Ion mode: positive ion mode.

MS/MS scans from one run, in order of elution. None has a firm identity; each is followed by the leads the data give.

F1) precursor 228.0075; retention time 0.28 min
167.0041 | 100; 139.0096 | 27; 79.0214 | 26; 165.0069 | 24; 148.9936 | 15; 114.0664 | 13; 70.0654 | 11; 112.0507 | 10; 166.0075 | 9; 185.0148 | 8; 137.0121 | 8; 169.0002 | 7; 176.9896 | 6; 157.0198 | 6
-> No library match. Candidate ion formulas, none certain: C7H6N3O4S+, score 0.20.

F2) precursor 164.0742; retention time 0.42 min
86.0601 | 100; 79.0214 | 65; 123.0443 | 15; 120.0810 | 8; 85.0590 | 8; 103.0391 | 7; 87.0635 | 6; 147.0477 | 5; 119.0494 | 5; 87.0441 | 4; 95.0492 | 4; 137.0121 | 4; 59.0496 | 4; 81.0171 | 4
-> Tentative composition C6H14NO2S+. This ion alone may not settle the call.
Assigned peaks: m/z 79.0214 C2H7OS+ (C4H7NO lost) | m/z 86.0601 C4H8NO+ (C2H6OS lost) | m/z 87.0441 C4H7O2+ (C2H7NS lost) | m/z 95.0492 C6H7O+ (H7NOS lost) | m/z 147.0477 C6H11O2S+ (NH3 lost)

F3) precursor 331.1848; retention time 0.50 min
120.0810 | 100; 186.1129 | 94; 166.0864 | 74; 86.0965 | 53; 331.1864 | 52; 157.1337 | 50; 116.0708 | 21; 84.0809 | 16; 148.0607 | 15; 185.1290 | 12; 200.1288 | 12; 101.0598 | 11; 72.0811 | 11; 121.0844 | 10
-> Tentative composition C15H27N2O6+. A better scan would help confirm this.
Assigned peaks: m/z 72.0811 C4H10N+ | m/z 84.0809 C5H10N+ | m/z 86.0965 C5H12N+ | m/z 101.0598 C5H9O2+ | m/z 116.0708 C5H10NO2+ | m/z 120.0810 C8H10N+ | m/z 148.0607 C5H10NO4+ | m/z 157.1337 C8H17N2O+ | m/z 166.0864 C9H12NO2+ | m/z 185.1290 C9H17N2O2+ | m/z 186.1129 C9H16NO3+ | m/z 200.1288 C10H18NO3+ | m/z 331.1864 precursor

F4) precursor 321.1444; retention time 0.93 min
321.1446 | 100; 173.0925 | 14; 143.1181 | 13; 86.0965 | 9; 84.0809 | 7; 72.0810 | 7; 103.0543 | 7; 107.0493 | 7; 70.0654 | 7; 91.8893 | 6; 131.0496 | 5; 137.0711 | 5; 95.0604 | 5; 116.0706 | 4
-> Tentative composition C16H21N2O5+.
Assigned peaks: m/z 70.0654 C4H8N+ | m/z 72.0810 C4H10N+ | m/z 84.0809 C5H10N+ | m/z 86.0965 C5H12N+ | m/z 95.0604 C5H7N2+ | m/z 103.0543 C8H7+ | m/z 107.0493 C7H7O+ | m/z 116.0706 C5H10NO2+ | m/z 131.0496 C9H7O+ | m/z 137.0711 C7H9N2O+ | m/z 143.1181 C7H15N2O+ | m/z 173.0925 C7H13N2O3+ | m/z 321.1446 precursor

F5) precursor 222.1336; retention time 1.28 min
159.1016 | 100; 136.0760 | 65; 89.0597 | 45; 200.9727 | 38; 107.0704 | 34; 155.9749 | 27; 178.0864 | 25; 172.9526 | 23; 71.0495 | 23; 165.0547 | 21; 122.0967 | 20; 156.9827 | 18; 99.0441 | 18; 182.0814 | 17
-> Tentative composition C9H20NO5+.
Assigned peaks: m/z 71.0495 C4H7O+ | m/z 89.0597 C4H9O2+ | m/z 99.0441 C5H7O2+ | m/z 107.0704 C4H11O3+ | m/z 122.0967 C8H12N+ | m/z 136.0760 C8H10NO+ (CH10O4 lost) | m/z 159.1016 C8H15O3+ (CH5NO2 lost)

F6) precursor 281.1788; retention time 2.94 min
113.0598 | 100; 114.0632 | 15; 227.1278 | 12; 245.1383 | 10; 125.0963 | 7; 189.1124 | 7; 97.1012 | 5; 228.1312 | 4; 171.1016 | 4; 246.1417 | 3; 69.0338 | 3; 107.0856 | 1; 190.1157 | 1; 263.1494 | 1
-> Ion C12H26NO6+, likely [M+NH4]+ of C12H22O6; structure open. What was isolated is the M+1 isotope of that ion.

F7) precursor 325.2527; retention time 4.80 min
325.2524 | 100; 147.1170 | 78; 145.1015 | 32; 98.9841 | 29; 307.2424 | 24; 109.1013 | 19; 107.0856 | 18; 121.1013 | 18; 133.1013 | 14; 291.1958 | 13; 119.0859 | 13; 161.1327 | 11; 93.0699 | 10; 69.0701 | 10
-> Tentative composition C23H33O+.
Structure candidates for C23H32O [M+H]+, most likely first: 8,18-propano-retinal, CC(C=CC=C(C)C1=CC2=C(CCCC1)CCCC2(C)C)=CC=O: 0.19 | C#CCOCC=C(C)C=CC=C(C)C=CC1=C(C)CCCC1(C)C: 0.13 | CC(C=CC1=C(C)CCCC1(C)C)=CC=CC1=C(C=O)CCCC1: 0.09 | something else: 0.59
Assigned peaks: m/z 69.0701 C5H9+ | m/z 93.0699 C7H9+ | m/z 107.0856 C8H11+ | m/z 109.1013 C8H13+ | m/z 119.0859 C9H11+ | m/z 121.1013 C9H13+ | m/z 133.1013 C10H13+ | m/z 145.1015 C11H13+ | m/z 147.1170 C11H15+ | m/z 161.1327 C12H17+ | m/z 307.2424 C23H31+ (H2O lost) | m/z 325.2524 precursor

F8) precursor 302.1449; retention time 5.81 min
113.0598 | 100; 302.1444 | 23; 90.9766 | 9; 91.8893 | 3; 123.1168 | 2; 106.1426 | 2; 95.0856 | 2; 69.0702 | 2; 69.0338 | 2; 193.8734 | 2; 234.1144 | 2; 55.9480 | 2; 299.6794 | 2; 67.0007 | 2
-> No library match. Candidate ion formulas, none certain: C10H24NO9+, score 0.69.

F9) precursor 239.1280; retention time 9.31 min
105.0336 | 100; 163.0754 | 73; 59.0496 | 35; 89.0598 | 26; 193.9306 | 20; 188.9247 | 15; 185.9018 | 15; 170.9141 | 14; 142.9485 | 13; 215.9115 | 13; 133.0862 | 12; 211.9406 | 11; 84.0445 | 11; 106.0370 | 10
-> Tentative composition C13H19O4+. This spectrum alone may not be enough to confirm it.
Assigned peaks: m/z 59.0496 C3H7O+ | m/z 89.0598 C4H9O2+ | m/z 105.0336 C7H5O+ | m/z 133.0862 C6H13O3+ | m/z 163.0754 C10H11O2+ (C3H8O2 lost)

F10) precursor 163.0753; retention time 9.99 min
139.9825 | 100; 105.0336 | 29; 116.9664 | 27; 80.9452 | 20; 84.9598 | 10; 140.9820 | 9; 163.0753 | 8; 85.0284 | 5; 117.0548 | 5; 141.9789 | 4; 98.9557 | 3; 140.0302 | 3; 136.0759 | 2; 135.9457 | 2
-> Tentative composition C10H11O2+. This spectrum alone may not be enough to confirm it. Some main peaks are unassigned, so the spectrum may be mixed.
